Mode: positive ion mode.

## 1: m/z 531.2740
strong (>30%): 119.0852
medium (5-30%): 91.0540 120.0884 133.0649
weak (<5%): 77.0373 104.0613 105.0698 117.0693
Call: Low-mass fragments fit 119.0852 C9H11+, 91.0540 C7H7+. RT = 6.9 min

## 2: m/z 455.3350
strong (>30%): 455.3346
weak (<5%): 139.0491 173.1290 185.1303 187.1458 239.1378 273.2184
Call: Best ion formula, uncertain: C24H48NaO6+. This scan alone may not settle the call. RT = 6.9 min.
Structure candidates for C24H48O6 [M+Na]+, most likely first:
  3-(2,3-Dihydroxypropoxy)-2-hydroxypropyl stearate, CCCCCCCCCCCCCCCCCC(=O)OCC(O)COCC(O)CO (13%)
  2-(hydroxymethyl)-6-(16-methylheptadecoxy)oxane-3,4,5-triol, CC(C)CCCCCCCCCCCCCCCOC1OC(CO)C(O)C(O)C1O (5%)
  not listed (82%)

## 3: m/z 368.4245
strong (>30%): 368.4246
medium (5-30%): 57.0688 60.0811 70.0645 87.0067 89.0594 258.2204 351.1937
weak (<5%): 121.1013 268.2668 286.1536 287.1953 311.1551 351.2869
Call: Best ion formula, uncertain: C25H54N+. RT = 7.0 min

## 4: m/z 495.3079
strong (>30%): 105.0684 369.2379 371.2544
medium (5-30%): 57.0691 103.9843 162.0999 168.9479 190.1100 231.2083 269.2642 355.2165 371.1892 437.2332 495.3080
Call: Low-mass fragments fit 57.0691 C4H9+. RT = 7.0 min

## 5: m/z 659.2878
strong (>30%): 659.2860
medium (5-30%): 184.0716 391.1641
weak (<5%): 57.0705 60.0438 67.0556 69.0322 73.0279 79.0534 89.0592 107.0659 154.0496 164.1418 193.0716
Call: Low-mass fragments fit 89.0592 C4H9O2+, 79.0534 C6H7+, 73.0279 C3H5O2+, 60.0438 C2H6NO+, 57.0705 C4H9+. RT = 7.0 min

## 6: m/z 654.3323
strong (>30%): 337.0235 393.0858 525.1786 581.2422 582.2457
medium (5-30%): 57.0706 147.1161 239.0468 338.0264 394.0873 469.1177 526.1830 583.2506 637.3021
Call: Tentatively CC(C)(C)c1ccc(OP2(=O)OCC3(CO2)COP(=O)(Oc2ccc(C(C)(C)C)cc2C(C)(C)C)OC3)c(C(C)(C)C)c1 (C33H50O8P2, [M+NH4]+). RT = 7.1 min.
Peak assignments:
  m/z 637.3021 C33H51O8P2+
  m/z 581.2422 C29H43O8P2+
  m/z 525.1786 C25H35O8P2+
  m/z 469.1177 C21H27O8P2+
  m/z 393.0858 C15H23O8P2+
  m/z 337.0235 C11H15O8P2+
  m/z 239.0468 C11H12O4P+
  m/z 147.1161 C11H15+
  m/z 57.0706 C4H9+
Structure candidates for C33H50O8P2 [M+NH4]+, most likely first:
  CC(C)(C)c1ccc(OP2(=O)OCC3(CO2)COP(=O)(Oc2ccc(C(C)(C)C)cc2C(C)(C)C)OC3)c(C(C)(C)C)c1 (69%)
  not listed (31%)

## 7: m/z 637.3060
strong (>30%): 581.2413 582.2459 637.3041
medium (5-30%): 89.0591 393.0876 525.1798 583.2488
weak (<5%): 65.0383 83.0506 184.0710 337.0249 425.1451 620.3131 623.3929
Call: Tentatively CC(C)(C)c1ccc(OP2(=O)OCC3(CO2)COP(=O)(Oc2ccc(C(C)(C)C)cc2C(C)(C)C)OC3)c(C(C)(C)C)c1 (C33H50O8P2, [M+H]+). This scan alone may not settle the call. RT = 7.1 min.
Peak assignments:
  m/z 637.3041 C33H51O8P2+ precursor
  m/z 581.2413 C29H43O8P2+
  m/z 525.1798 C25H35O8P2+
  m/z 393.0876 C15H23O8P2+
Structure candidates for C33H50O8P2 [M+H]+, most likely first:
  CC(C)(C)c1ccc(OP2(=O)OCC3(CO2)COP(=O)(Oc2ccc(C(C)(C)C)cc2C(C)(C)C)OC3)c(C(C)(C)C)c1 (60%)
  not listed (40%)

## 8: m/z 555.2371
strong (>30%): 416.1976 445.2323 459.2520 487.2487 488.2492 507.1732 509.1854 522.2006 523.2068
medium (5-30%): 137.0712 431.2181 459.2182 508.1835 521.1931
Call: Best ion formula, uncertain: C33H32N4NaO3+. Another ion of the same compound would help confirm this. RT = 7.2 min.
Peak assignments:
  m/z 509.1854 C32H26N2NaO3+
  m/z 459.2182 C30H27N4O+
  m/z 137.0712 C7H9N2O+

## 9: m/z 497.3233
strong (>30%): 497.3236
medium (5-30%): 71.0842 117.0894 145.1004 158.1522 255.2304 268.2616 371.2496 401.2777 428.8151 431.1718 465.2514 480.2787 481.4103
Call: Best ion formula, uncertain: C29H46NaO5+. This scan alone may not settle the call. RT = 7.3 min

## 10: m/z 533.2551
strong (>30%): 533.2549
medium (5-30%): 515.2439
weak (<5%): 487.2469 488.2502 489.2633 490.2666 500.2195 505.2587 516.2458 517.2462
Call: Best ion formula, uncertain: C33H33N4O3+. RT = 7.4 min.
Peak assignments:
  m/z 533.2549 C33H33N4O3+ precursor
  m/z 515.2439 C33H31N4O2+
  m/z 505.2587 C32H33N4O2+
  m/z 489.2633 C32H33N4O+
  m/z 487.2469 C32H31N4O+

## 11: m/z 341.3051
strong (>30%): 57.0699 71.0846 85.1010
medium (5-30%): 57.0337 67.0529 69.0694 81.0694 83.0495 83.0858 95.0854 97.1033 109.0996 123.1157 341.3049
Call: Likely the lipid MG 18:0 (C21H42O4, [M+H-H2O]+). RT = 7.5 min.
Peak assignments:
  m/z 341.3049 C21H41O3+ precursor
  m/z 95.0854 C7H11+
  m/z 85.1010 C6H13+
  m/z 83.0858 C6H11+
  m/z 83.0495 C5H7O+
  m/z 81.0694 C6H9+
  m/z 71.0846 C5H11+
  m/z 69.0694 C5H9+
  m/z 57.0699 C4H9+
  m/z 57.0337 C3H5O+

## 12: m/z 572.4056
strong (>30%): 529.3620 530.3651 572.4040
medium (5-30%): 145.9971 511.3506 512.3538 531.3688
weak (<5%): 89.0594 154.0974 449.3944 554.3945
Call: Tentatively the lipid LPE O-24:1 (C29H60NO6P, [M+Na]+). RT = 7.5 min.
Peak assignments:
  m/z 572.4040 C29H60NNaO6P+ precursor
  m/z 529.3620 C27H55NaO6P+
  m/z 511.3506 C27H53NaO5P+
  m/z 145.9971 C2H6NNaO3P+

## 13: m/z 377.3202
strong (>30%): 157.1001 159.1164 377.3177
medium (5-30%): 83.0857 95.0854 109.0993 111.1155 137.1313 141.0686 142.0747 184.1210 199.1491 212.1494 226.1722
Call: Best ion formula, uncertain: C28H41+. This scan alone may not settle the call. RT = 7.6 min.
Peak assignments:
  m/z 377.3177 C28H41+ precursor
  m/z 226.1722 C17H22+•
  m/z 199.1491 C15H19+
  m/z 159.1164 C12H15+
  m/z 157.1001 C12H13+
  m/z 95.0854 C7H11+
  m/z 83.0857 C6H11+

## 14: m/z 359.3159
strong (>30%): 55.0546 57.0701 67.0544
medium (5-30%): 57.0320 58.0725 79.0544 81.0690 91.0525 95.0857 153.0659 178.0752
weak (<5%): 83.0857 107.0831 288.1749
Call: Tentatively the lipid MG 18:0 (C21H42O4, [M+H]+). RT = 7.7 min.
Peak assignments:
  m/z 95.0857 C7H11+
  m/z 83.0857 C6H11+
  m/z 81.0690 C6H9+
  m/z 79.0544 C6H7+
  m/z 67.0544 C5H7+
  m/z 57.0701 C4H9+
  m/z 55.0546 C4H7+

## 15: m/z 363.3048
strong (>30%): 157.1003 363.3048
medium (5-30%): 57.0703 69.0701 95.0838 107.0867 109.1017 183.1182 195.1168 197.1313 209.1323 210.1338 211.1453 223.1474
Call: Best ion formula, uncertain: C27H39+. RT = 7.8 min.
Peak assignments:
  m/z 363.3048 C27H39+ precursor
  m/z 223.1474 C17H19+
  m/z 209.1323 C16H17+
  m/z 197.1313 C15H17+
  m/z 195.1168 C15H15+
  m/z 157.1003 C12H13+
  m/z 109.1017 C8H13+
  m/z 69.0701 C5H9+
  m/z 57.0703 C4H9+

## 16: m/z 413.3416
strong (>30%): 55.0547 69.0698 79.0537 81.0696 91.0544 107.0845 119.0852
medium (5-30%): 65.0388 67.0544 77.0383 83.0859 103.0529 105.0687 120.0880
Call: Best ion formula, uncertain: C28H45O2+. RT = 7.8 min.
Peak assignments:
  m/z 119.0852 C9H11+
  m/z 107.0845 C8H11+
  m/z 91.0544 C7H7+
  m/z 83.0859 C6H11+
  m/z 81.0696 C6H9+
  m/z 79.0537 C6H7+
  m/z 77.0383 C6H5+
  m/z 69.0698 C5H9+
  m/z 67.0544 C5H7+
  m/z 65.0388 C5H5+
  m/z 55.0547 C4H7+
Structure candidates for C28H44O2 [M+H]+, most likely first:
  zymosterol intermediate 1b, CC(C)=CCCC(C)C1CCC2C3=C(CCC21C)C1(C)CCC(O)C(C=O)C1CC3 (19%)
  CCCCCCCCCCC1CC2(C)C(O)CCC2C2CCC3=CC(=O)CCC3=C12 (3%)
  not listed (78%)

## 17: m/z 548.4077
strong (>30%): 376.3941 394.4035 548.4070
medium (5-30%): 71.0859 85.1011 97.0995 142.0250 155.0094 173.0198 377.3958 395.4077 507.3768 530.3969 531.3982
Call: Tentatively the lipid LPE O-24:2 (C29H58NO6P, [M+H]+). RT = 7.8 min.
Peak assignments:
  m/z 548.4070 C29H59NO6P+ precursor
  m/z 530.3969 C29H57NO5P+
  m/z 394.4035 C26H52NO+
  m/z 376.3941 C26H50N+
  m/z 155.0094 C3H8O5P+
  m/z 85.1011 C6H13+
  m/z 71.0859 C5H11+

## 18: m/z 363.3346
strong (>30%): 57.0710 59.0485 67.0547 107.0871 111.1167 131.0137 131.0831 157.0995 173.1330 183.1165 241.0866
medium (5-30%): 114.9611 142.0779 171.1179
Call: Best ion formula, uncertain: C21H44N2NaO+. Another ion of the same compound would help confirm this. RT = 7.9 min

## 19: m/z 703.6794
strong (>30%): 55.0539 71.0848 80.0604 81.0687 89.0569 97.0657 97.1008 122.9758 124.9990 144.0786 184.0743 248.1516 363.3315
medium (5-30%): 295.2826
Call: Low-mass fragments fit 97.1008 C7H13+, 71.0848 C5H11+, 55.0539 C4H7+. RT = 7.9 min

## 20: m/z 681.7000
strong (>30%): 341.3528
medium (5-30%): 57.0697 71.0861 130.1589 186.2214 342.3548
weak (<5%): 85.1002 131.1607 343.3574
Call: Possibly a dimer of the ion at 341.3528. Low-mass fragments fit 130.1589 C8H20N+, 71.0861 C5H11+, 57.0697 C4H9+. RT = 7.9 min

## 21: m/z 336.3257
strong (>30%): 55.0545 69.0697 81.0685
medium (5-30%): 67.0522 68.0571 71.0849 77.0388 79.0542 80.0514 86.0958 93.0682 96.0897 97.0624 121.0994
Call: Tentatively the lipid FA 22:2 amide (C22H41NO, [M+H]+). This scan alone may not settle the call. RT = 8.0 min.
Peak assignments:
  m/z 86.0958 C5H12N+
  m/z 79.0542 C6H7+
  m/z 77.0388 C6H5+
  m/z 71.0849 C5H11+
  m/z 69.0697 C5H9+
  m/z 55.0545 C4H7+

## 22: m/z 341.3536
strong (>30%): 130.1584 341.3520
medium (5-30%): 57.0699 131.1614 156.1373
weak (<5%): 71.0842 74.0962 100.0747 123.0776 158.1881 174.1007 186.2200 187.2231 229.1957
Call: C21H45N2O+; most likely C21H44N2O as [M+H]+. No structure assigned. This scan alone may not settle the call. RT = 8.1 min.
Peak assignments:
  m/z 341.3520 C21H45N2O+ precursor
  m/z 156.1373 C9H18NO+
  m/z 130.1584 C8H20N+
  m/z 57.0699 C4H9+

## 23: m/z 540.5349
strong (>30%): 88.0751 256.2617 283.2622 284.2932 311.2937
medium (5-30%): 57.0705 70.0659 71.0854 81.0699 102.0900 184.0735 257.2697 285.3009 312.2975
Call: The ion is C34H70NO3+. Likely class: Fatty Acyls. RT = 8.1 min.
Peak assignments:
  m/z 311.2937 C20H39O2+
  m/z 284.2932 C18H38NO+
  m/z 283.2622 C18H35O2+
  m/z 88.0751 C4H10NO+
  m/z 81.0699 C6H9+
  m/z 71.0854 C5H11+
  m/z 70.0659 C4H8N+
  m/z 57.0705 C4H9+

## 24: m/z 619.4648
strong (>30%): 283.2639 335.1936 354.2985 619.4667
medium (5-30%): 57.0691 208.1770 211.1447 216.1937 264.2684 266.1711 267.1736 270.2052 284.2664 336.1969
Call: C34H64N2NaO6+; most likely C34H64N2O6 as [M+Na]+. No structure assigned. RT = 8.4 min.
Peak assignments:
  m/z 619.4667 C34H64N2NaO6+ precursor
  m/z 335.1936 C16H28N2NaO4+
  m/z 283.2639 C18H35O2+
  m/z 267.1736 C19H23O+
  m/z 266.1711 C13H25NNaO3+
  m/z 264.2684 C18H34N+
  m/z 57.0691 C4H9+

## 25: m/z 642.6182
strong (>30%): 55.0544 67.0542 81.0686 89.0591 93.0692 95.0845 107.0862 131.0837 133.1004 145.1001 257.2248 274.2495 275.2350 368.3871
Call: Ranked ion formulas (unconfirmed): C43H80NO2+ (score 0.75, explains 67%). Under C43H80NO2+: main product ions: 368.3871 C24H50NO+, 257.2248 C19H29+, 145.1001 C11H13+, 133.1004 C10H13+, 107.0862 C8H11+, 95.0845 C7H11+, 93.0692 C7H9+, 67.0542 C5H7+, 55.0544 C4H7+. RT = 8.5 min

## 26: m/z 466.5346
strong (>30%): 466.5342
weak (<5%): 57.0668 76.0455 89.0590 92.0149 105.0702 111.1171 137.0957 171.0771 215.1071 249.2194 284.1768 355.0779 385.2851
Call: Best ion formula, uncertain: C32H68N+. RT = 8.6 min

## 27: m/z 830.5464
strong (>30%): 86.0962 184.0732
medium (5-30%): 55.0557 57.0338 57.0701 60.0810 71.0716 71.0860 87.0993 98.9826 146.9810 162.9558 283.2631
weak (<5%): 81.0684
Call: Low-mass fragments fit 86.0962 C5H12N+, 71.0860 C5H11+, 60.0810 C3H10N+, 57.0701 C4H9+, 57.0338 C3H5O+. RT = 8.7 min

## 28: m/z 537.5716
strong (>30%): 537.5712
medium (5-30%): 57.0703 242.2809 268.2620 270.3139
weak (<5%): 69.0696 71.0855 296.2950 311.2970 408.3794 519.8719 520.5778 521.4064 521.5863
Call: Best ion formula, uncertain: C35H73N2O+. This scan alone may not settle the call. RT = 8.7 min

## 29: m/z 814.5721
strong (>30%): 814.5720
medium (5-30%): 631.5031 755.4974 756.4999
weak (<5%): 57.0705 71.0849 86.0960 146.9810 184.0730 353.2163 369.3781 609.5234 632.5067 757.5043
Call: Likely the lipid PC O-38:6 (C46H82NO7P, [M+Na]+). RT = 9.0 min.
Peak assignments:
  m/z 814.5720 C46H82NNaO7P+ precursor
  m/z 755.4974 C43H73NaO7P+
  m/z 146.9810 C2H5NaO4P+
  m/z 86.0960 C5H12N+
  m/z 57.0705 C4H9+

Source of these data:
Organism: Tunicata
MS platform: 6545 Q-TOF LC/MS
Preparation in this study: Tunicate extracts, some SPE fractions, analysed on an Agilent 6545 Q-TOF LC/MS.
Method: Agilent 6545 Q-TOF LC/MS
Material: tunicate
Project: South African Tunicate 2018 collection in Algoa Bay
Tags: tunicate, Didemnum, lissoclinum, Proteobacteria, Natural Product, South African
